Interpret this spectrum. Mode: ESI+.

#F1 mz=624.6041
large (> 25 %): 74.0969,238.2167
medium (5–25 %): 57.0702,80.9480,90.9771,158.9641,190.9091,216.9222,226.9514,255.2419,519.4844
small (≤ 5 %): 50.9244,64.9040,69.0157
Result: Small ions: 74.0969 C4H12N+, 57.0702 C4H9+. tR 724 s.

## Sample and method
Source given for the study: environmental samples
MS platform: Q Exactive
Method: LC-MS/MS positive mode, Q Exactive
Material: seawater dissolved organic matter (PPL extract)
Setting: shipboard incubation experiment
Data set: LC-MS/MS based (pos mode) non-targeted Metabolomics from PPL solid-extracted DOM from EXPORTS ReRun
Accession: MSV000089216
